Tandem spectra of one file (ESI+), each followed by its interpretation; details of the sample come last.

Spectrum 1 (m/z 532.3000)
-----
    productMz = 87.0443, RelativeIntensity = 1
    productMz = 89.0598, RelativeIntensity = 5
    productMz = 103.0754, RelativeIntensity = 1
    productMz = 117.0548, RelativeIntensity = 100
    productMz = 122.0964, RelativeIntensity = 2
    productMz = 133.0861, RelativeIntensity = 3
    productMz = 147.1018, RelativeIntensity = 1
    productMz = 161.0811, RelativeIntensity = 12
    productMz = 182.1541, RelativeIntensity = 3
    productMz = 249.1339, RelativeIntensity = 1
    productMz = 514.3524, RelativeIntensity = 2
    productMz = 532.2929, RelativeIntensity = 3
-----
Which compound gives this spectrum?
Tentatively COC(=O)COCCOCCOCCOCCOCCOCCOCCOCCOCC(=O)OC or a related isomer (C22H42O13, [M+NH4]+). Class: Carboxylic acids and derivatives. It comes off at 336 s.
Fragment ions: 89.0598 C4H9O2+ | 117.0548 C5H9O3+ | 161.0811 C7H13O4+ | 532.2929 C22H46NO13+ (precursor)
Chance of each structure for C22H42O13 [M+NH4]+: COC(=O)COCCOCCOCCOCCOCCOCCOCCOCCOCC(=O)OC, p=42% | O=C(O)CCOCCOCCOCCOCCOCCOCCOCCOCCOCCC(=O)O, p=26% | other, p=32%

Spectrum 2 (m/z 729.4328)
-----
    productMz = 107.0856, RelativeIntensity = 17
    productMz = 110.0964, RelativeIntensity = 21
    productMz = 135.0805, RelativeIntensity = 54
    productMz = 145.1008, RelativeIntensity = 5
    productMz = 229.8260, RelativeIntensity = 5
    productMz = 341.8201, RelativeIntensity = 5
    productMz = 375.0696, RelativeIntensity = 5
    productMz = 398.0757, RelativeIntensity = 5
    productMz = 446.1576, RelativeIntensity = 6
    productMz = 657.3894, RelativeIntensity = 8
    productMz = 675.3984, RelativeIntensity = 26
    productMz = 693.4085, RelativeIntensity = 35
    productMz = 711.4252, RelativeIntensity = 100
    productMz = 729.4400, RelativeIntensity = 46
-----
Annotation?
C40H61N2O10+; most likely C40H60N2O10 as [M+H]+. No structure assigned. This scan alone may not settle the call. It comes off at 337 s.
Fragment ions: 107.0856 C8H11+ | 110.0964 C7H12N+ | 135.0805 C9H11O+ | 145.1008 C11H13+ | 657.3894 C40H53N2O6+ | 711.4252 C40H59N2O9+ | 729.4400 C40H61N2O10+ (precursor)

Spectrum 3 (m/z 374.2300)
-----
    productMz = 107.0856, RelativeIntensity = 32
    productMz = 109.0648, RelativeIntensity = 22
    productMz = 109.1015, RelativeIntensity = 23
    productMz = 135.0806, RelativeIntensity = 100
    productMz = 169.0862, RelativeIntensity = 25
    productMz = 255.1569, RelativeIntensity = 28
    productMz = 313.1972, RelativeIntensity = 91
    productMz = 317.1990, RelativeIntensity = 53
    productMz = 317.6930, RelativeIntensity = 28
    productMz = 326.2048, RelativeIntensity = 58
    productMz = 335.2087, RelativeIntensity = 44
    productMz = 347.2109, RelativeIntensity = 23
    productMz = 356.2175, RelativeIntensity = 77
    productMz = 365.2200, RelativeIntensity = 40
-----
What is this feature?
Fragments with one fitting formula: 135.0806 C9H11O+, 109.1015 C8H13+, 109.0648 C7H9O+, 107.0856 C8H11+. It comes off at 340 s.

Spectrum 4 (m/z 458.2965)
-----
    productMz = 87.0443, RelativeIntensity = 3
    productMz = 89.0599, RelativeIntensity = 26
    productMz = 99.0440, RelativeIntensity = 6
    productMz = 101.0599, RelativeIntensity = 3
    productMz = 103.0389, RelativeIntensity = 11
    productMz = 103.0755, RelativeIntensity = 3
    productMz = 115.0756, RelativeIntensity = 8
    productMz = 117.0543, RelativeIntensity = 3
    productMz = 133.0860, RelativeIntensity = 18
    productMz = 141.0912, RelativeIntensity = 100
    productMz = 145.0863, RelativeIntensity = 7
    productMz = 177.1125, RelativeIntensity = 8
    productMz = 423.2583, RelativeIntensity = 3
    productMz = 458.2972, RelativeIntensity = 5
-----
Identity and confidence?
C20H44NO10+; most likely C20H40O10 as [M+NH4]+. No structure assigned. It comes off at 340 s.
Fragment ions: 89.0599 C4H9O2+ | 99.0440 C5H7O2+ | 103.0389 C4H7O3+ | 115.0756 C6H11O2+ | 133.0860 C6H13O3+ | 141.0912 C8H13O2+ | 145.0863 C7H13O3+ | 177.1125 C8H17O4+ | 458.2972 C20H44NO10+ (precursor)

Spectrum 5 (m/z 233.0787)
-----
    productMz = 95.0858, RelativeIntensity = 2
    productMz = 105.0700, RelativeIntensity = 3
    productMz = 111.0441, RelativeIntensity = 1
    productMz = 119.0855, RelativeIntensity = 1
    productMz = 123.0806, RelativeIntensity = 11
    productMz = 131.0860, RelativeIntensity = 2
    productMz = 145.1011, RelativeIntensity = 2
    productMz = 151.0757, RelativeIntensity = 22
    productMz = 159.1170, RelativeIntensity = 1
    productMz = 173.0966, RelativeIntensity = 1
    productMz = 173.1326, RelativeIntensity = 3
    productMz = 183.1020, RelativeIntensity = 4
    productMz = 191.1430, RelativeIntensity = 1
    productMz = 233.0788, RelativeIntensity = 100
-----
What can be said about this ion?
Tentative composition C11H14NaO4+. It comes off at 341 s.
Fragment ions: 95.0858 C7H11+ | 105.0700 C8H9+ | 111.0441 C6H7O2+ | 119.0855 C9H11+ | 123.0806 C8H11O+ | 131.0860 C10H11+ | 151.0757 C9H11O2+ | 233.0788 C11H14NaO4+ (precursor)

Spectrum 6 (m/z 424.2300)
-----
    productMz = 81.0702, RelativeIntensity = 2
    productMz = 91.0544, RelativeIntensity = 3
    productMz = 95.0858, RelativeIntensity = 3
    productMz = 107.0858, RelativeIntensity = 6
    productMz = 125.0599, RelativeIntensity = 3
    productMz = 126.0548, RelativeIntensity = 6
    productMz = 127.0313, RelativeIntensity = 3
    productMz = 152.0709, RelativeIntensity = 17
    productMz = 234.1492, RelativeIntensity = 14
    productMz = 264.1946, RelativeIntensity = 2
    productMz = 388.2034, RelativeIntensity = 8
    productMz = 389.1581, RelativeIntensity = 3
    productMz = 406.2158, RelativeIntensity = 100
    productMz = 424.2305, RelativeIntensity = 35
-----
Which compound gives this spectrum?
Fragments with one fitting formula: 152.0709 C8H10NO2+, 126.0548 C6H8NO2+, 107.0858 C8H11+. It comes off at 343 s.

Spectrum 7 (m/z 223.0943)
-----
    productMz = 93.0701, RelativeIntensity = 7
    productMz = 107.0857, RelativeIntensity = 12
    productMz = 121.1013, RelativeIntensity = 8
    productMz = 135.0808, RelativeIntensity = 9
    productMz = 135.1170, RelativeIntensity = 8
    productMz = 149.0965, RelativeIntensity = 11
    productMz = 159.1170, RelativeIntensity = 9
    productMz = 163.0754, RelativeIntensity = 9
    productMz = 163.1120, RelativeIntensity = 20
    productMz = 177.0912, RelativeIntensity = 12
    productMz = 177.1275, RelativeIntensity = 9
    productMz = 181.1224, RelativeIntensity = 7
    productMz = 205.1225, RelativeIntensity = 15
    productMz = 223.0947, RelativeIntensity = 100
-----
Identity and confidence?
Tentative composition C10H16NaO4+. It comes off at 345 s.
Fragment ions: 93.0701 C7H9+ | 107.0857 C8H11+ | 121.1013 C9H13+ | 135.0808 C9H11O+ | 149.0965 C10H13O+ | 163.0754 C10H11O2+ | 223.0947 C10H16NaO4+ (precursor)

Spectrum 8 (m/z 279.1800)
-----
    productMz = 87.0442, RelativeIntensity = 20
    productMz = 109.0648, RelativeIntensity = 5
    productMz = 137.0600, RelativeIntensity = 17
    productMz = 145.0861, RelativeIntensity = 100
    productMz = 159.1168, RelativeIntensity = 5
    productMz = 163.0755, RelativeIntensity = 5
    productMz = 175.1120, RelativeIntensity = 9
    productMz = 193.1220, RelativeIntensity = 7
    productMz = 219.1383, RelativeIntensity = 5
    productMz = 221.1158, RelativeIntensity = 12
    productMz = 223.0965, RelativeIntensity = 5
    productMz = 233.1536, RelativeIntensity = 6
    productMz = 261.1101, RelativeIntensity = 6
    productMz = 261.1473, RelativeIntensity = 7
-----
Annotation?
C13H27O6+; most likely C13H26O6 as [M+H]+. No structure assigned. It comes off at 349 s.
Fragment ions: 87.0442 C4H7O2+ | 109.0648 C7H9O+ | 137.0600 C8H9O2+ | 145.0861 C7H13O3+ | 159.1168 C12H15+ | 163.0755 C10H11O2+ | 175.1120 C12H15O+ | 193.1220 C12H17O2+

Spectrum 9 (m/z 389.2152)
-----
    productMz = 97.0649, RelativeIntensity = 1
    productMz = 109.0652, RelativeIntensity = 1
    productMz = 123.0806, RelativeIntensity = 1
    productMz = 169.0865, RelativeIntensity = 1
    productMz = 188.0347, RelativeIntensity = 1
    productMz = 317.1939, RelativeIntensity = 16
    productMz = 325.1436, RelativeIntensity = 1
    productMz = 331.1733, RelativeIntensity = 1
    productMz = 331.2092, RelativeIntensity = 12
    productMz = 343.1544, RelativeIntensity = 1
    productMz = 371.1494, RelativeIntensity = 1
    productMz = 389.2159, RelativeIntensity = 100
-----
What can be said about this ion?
C17H34NaO8+; most likely C17H34O8 as [M+Na]+. No structure assigned. It comes off at 351 s.
Fragment ions: 123.0806 C8H11O+ | 169.0865 C9H13O3+ | 317.1939 C14H30NaO6+ | 331.1733 C14H28NaO7+ | 331.2092 C15H32NaO6+ | 389.2159 C17H34NaO8+ (precursor)
Chance of each structure for C17H34O8 [M+Na]+: CCCCOCCOCCOCCOCCOCCOCCC(=O)O, p=23% | CC(O)COC(C)COC(C)COC(C)COC(C)COCC(=O)O (in silico), p=7% | other, p=70%

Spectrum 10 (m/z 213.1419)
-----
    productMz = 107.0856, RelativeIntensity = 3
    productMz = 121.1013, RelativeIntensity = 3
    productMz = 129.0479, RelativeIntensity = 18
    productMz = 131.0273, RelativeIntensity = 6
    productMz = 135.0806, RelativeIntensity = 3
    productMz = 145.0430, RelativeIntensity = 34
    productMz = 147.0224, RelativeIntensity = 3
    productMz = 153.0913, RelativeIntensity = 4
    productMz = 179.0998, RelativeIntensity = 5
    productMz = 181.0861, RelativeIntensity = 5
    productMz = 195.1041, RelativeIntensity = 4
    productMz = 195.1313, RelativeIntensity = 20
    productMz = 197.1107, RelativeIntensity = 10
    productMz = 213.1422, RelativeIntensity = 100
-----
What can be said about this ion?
Precursor loses H2O to 195.1313. Fragments with one fitting formula: 121.1013 C9H13+, 107.0856 C8H11+. It comes off at 351 s.

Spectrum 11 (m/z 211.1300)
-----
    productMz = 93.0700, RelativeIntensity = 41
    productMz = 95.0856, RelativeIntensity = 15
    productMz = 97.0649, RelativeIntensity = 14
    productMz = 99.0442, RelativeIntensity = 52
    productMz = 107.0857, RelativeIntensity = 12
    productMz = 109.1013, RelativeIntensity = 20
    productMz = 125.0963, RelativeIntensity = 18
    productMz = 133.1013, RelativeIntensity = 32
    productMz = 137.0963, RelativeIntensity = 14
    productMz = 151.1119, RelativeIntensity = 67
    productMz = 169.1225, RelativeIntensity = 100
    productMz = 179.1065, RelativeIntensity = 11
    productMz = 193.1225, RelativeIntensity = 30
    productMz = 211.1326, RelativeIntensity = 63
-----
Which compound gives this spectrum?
Fragments with one fitting formula: 169.1225 C10H17O2+, 137.0963 C9H13O+. Formula candidates: C10H20NaO3+ (84% of fragment height). It comes off at 353 s.

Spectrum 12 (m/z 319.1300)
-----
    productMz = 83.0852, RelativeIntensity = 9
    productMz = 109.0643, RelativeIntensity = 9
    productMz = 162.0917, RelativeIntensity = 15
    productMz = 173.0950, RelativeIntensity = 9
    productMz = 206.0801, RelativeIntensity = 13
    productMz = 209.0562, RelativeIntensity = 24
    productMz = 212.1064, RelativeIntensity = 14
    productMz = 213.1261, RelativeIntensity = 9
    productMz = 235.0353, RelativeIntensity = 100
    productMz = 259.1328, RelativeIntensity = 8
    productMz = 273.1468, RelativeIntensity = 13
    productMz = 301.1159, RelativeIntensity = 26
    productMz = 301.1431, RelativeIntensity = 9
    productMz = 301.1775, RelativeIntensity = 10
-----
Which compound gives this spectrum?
Reads as metal adduct ion. It comes off at 357 s.

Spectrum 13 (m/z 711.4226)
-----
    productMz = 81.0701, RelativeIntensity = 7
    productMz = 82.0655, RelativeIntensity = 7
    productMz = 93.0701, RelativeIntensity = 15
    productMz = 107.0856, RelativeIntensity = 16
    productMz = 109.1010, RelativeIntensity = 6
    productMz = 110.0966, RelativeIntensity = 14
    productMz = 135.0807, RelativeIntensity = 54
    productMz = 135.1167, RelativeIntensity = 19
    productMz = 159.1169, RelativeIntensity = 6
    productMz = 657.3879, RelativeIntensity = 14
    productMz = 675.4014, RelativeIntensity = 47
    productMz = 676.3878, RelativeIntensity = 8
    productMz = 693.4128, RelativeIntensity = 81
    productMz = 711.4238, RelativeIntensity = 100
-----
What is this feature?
Tentative composition C40H59N2O9+. It comes off at 357 s.
Fragment ions: 81.0701 C6H9+ | 82.0655 C5H8N+ | 93.0701 C7H9+ | 107.0856 C8H11+ | 109.1010 C8H13+ | 110.0966 C7H12N+ | 135.0807 C9H11O+ | 135.1167 C10H15+ | 159.1169 C12H15+ | 675.4014 C40H55N2O7+ | 676.3878 C40H54NO8+ | 693.4128 C40H57N2O8+ | 711.4238 C40H59N2O9+ (precursor)

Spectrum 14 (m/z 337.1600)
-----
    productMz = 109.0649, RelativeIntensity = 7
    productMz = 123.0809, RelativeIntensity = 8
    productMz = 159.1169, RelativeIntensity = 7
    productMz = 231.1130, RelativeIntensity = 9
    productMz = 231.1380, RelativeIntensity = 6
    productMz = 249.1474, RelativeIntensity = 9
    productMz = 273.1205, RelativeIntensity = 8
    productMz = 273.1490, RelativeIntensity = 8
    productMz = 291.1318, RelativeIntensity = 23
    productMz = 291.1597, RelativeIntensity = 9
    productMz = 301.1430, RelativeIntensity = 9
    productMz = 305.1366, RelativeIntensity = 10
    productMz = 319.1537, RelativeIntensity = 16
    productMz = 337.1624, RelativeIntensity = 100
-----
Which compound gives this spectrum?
Fragments with one fitting formula: 159.1169 C12H15+, 123.0809 C8H11O+, 109.0649 C7H9O+. It comes off at 358 s.

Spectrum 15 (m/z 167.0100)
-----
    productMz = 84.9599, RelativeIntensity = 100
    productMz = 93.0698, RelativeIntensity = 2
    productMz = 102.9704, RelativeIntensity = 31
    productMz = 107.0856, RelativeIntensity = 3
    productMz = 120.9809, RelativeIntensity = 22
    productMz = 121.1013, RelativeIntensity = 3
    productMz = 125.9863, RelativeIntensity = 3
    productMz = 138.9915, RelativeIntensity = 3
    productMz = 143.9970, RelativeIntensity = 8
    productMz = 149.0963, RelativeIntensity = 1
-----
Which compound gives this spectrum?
Probably not a sample metabolite as such: calcium adduct ion, CaC3H8N2O2Na+. It comes off at 358 s.

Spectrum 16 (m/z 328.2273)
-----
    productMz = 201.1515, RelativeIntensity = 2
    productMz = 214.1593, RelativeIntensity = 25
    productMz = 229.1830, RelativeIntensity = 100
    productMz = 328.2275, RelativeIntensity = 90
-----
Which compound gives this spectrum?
Tentative composition C21H30NO2+. It comes off at 360 s.
Fragment ions: 214.1593 C15H20N+ | 229.1830 C16H23N+• | 328.2275 C21H30NO2+ (precursor)

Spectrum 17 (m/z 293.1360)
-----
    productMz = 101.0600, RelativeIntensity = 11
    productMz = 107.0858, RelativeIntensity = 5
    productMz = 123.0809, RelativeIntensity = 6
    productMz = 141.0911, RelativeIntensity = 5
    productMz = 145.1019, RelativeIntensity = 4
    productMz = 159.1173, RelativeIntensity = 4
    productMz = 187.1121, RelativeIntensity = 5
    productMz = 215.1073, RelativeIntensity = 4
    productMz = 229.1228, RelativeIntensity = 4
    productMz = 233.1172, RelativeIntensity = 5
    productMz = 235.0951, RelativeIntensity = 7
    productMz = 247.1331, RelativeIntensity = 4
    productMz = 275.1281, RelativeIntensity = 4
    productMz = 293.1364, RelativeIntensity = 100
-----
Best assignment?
Tentative composition C14H22NaO5+. It comes off at 360 s.
Fragment ions: 101.0600 C5H9O2+ | 107.0858 C8H11+ | 123.0809 C8H11O+ | 141.0911 C8H13O2+ | 145.1019 C11H13+ | 159.1173 C12H15+ | 187.1121 C13H15O+ | 215.1073 C14H15O2+ | 233.1172 C14H17O3+ | 235.0951 C11H16NaO4+ | 293.1364 C14H22NaO5+ (precursor)

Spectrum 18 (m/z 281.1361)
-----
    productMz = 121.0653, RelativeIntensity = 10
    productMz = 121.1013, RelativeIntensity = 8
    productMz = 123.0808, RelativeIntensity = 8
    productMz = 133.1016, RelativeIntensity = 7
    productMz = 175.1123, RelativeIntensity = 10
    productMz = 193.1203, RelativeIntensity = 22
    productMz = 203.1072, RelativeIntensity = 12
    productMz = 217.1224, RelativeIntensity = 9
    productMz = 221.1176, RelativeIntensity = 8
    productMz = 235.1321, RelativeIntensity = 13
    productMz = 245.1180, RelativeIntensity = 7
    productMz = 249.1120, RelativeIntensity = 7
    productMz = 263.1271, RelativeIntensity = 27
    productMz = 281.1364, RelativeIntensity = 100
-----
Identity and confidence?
C13H22NaO5+; most likely C13H22O5 as [M+Na]+. No structure assigned. It comes off at 363 s.
Fragment ions: 121.0653 C8H9O+ | 121.1013 C9H13+ | 123.0808 C8H11O+ | 133.1016 C10H13+ | 175.1123 C12H15O+ | 193.1203 C10H18NaO2+ | 203.1072 C13H15O2+ | 221.1176 C13H17O3+ | 281.1364 C13H22NaO5+ (precursor)

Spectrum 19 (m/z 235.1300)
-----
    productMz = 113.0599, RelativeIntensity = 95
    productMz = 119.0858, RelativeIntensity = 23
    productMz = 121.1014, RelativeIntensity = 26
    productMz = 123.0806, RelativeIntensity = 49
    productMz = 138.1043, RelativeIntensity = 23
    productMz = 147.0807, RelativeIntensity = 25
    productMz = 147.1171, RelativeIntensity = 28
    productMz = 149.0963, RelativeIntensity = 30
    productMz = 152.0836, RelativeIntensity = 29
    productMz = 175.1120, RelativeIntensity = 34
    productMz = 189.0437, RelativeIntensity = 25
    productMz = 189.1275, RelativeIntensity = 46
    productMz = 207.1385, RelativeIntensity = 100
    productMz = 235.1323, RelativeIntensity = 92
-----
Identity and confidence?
Fragments with one fitting formula: 123.0806 C8H11O+, 121.1014 C9H13+, 113.0599 C6H9O2+. It comes off at 366 s.

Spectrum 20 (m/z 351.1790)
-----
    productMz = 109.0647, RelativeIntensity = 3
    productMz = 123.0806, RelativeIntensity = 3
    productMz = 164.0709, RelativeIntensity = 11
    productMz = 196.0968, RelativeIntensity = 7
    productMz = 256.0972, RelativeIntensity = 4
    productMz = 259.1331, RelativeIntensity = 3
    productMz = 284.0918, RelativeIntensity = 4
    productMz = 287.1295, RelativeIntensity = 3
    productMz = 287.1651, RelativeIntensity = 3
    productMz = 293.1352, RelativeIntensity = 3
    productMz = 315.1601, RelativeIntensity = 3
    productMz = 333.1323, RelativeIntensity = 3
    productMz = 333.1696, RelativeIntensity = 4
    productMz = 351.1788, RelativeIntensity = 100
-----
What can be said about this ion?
Tentative composition C19H27O6+. This scan alone may not settle the call. It comes off at 366 s.
Fragment ions: 109.0647 C7H9O+ | 123.0806 C8H11O+ | 259.1331 C16H19O3+ | 287.1651 C18H23O3+ | 315.1601 C19H23O4+ | 333.1696 C19H25O5+ | 351.1788 C19H27O6+ (precursor)

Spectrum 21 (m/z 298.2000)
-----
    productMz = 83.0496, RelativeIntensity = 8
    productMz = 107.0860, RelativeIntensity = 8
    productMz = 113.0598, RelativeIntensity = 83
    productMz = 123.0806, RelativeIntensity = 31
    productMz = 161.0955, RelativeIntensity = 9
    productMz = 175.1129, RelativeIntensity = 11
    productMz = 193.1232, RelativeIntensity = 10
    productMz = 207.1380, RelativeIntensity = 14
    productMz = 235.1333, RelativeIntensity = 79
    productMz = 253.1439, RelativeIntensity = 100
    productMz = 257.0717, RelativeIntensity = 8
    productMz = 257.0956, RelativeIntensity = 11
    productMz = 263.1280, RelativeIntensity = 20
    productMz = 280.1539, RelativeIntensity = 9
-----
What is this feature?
Tentative composition C16H28NO4+. It comes off at 367 s.
Fragment ions: 83.0496 C5H7O+ | 107.0860 C8H11+ | 113.0598 C6H9O2+ | 123.0806 C8H11O+ | 161.0955 C11H13O+ | 193.1232 C12H17O2+ | 207.1380 C13H19O2+ | 235.1333 C14H19O3+ | 253.1439 C14H21O4+

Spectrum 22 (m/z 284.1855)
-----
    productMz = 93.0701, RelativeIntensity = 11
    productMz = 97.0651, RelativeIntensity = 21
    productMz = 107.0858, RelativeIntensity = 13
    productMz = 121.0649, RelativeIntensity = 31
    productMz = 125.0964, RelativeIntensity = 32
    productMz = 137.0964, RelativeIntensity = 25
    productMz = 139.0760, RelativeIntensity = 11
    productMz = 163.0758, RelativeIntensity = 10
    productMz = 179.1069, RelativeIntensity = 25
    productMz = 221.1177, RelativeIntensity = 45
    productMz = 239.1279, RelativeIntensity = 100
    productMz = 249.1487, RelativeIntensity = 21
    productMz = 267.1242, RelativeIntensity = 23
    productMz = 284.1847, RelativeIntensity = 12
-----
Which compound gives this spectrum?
Tentative composition C15H26NO4+. This ion alone may not settle the call. It comes off at 369 s.
Fragment ions: 93.0701 C7H9+ | 97.0651 C6H9O+ | 107.0858 C8H11+ | 121.0649 C8H9O+ | 125.0964 C8H13O+ | 137.0964 C9H13O+ | 139.0760 C8H11O2+ | 179.1069 C11H15O2+ | 221.1177 C13H17O3+ | 239.1279 C13H19O4+ | 249.1487 C15H21O3+ | 284.1847 C15H26NO4+ (precursor)

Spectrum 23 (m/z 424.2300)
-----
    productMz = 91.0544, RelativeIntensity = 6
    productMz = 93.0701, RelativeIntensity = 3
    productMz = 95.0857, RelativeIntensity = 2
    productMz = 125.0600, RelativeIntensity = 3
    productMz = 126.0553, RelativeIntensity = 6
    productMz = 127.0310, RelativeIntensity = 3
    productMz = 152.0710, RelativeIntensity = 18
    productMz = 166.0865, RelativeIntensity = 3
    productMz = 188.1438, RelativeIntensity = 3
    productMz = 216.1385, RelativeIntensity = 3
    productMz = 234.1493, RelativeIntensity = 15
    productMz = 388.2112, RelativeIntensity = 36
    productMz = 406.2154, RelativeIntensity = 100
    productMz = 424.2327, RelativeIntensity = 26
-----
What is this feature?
Fragments with one fitting formula: 152.0710 C8H10NO2+, 126.0553 C6H8NO2+, 91.0544 C7H7+. It comes off at 369 s.

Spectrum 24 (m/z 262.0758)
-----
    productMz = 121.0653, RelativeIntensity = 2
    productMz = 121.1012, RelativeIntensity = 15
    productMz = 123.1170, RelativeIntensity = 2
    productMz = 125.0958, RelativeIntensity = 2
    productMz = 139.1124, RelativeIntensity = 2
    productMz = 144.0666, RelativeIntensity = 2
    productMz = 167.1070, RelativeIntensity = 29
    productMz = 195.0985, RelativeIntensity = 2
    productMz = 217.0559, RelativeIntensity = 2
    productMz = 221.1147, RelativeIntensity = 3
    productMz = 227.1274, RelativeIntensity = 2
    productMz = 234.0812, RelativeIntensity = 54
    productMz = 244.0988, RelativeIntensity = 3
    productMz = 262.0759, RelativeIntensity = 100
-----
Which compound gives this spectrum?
Reads as metal adduct ion. It comes off at 370 s.

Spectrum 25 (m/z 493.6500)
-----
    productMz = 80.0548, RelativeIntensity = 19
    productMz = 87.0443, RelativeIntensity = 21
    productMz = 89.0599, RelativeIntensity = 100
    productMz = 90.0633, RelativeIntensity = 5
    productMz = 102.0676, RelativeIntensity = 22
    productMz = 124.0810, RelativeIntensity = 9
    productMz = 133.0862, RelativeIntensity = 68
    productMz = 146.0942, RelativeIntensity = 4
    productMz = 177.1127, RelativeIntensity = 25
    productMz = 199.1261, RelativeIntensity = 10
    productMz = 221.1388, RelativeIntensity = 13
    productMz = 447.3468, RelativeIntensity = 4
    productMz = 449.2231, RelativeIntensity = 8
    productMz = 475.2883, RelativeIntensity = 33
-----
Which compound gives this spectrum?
Fragments with one fitting formula: 133.0862 C6H13O3+, 89.0599 C4H9O2+, 87.0443 C4H7O2+. Possible markers: 133.0862 (polyethylene glycol unit), 89.0599 (polyethylene glycol unit). It comes off at 371 s.

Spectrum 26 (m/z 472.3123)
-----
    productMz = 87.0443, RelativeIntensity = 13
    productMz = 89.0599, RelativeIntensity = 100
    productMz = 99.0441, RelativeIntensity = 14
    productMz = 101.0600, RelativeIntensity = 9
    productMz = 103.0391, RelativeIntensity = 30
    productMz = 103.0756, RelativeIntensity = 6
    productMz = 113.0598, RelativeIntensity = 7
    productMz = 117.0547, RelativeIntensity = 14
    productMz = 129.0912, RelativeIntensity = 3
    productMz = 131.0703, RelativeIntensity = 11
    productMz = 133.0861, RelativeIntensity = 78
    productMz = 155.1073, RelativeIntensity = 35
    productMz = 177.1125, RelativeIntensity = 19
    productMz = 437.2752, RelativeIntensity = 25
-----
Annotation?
C21H46NO10+; most likely C21H42O10 as [M+NH4]+. No structure assigned. It comes off at 372 s.
Fragment ions: 87.0443 C4H7O2+ | 89.0599 C4H9O2+ | 99.0441 C5H7O2+ | 101.0600 C5H9O2+ | 103.0391 C4H7O3+ | 103.0756 C5H11O2+ | 113.0598 C6H9O2+ | 117.0547 C5H9O3+ | 131.0703 C6H11O3+ | 133.0861 C6H13O3+ | 155.1073 C9H15O2+ | 177.1125 C8H17O4+ | 437.2752 C21H41O9+

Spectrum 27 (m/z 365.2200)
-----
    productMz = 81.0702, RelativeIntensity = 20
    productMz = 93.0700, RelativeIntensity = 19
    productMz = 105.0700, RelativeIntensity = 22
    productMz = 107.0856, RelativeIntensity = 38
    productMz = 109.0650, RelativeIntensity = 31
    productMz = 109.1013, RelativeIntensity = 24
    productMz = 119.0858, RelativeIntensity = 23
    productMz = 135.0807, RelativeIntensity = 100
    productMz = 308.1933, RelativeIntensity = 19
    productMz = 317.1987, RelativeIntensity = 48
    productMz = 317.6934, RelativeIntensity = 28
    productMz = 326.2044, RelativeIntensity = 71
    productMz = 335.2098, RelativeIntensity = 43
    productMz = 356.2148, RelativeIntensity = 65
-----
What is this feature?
Precursor loses CH2O to 335.2098. Fragments with one fitting formula: 135.0807 C9H11O+, 119.0858 C9H11+, 109.1013 C8H13+, 109.0650 C7H9O+, 107.0856 C8H11+, 105.0700 C8H9+, 93.0700 C7H9+, 81.0702 C6H9+. It comes off at 375 s.

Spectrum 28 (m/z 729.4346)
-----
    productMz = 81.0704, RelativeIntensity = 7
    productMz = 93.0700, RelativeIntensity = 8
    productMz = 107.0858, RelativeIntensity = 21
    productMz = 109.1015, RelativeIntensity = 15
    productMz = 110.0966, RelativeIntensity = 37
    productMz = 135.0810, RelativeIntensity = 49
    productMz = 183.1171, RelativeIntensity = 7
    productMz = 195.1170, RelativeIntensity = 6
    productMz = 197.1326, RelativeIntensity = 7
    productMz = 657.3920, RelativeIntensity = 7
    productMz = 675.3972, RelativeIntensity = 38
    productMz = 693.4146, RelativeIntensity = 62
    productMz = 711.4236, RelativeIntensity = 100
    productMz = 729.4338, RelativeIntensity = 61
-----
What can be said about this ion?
C40H61N2O10+; most likely C40H60N2O10 as [M+H]+. No structure assigned. It comes off at 377 s.
Fragment ions: 81.0704 C6H9+ | 93.0700 C7H9+ | 107.0858 C8H11+ | 109.1015 C8H13+ | 110.0966 C7H12N+ | 135.0810 C9H11O+ | 183.1171 C14H15+ | 195.1170 C15H15+ | 197.1326 C15H17+ | 657.3920 C40H53N2O6+ | 675.3972 C37H57NO10+• | 693.4146 C40H57N2O8+ | 711.4236 C40H59N2O9+ | 729.4338 C40H61N2O10+ (precursor)

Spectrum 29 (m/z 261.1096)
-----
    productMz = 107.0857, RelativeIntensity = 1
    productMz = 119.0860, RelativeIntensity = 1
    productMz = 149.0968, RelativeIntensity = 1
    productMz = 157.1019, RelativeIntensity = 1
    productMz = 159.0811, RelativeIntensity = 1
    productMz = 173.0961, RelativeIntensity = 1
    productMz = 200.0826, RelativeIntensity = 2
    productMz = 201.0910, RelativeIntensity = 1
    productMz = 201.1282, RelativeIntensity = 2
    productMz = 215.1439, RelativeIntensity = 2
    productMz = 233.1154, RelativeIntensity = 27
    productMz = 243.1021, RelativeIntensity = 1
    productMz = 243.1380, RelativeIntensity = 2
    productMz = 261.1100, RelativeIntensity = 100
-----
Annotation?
The ion is C13H18NaO4+. This scan alone may not settle the call. It comes off at 378 s.
Fragment ions: 173.0961 C12H13O+ | 233.1154 C12H18NaO3+ | 261.1100 C13H18NaO4+ (precursor)

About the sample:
Sample origin: Pseudo-nitzschia delicatissima
Acquired on: Q-Exactive
Extract: filtered (DOM)
Material: culture dissolved organic matter
Dataset: Pseudonitzschia Metabolomes
Keywords: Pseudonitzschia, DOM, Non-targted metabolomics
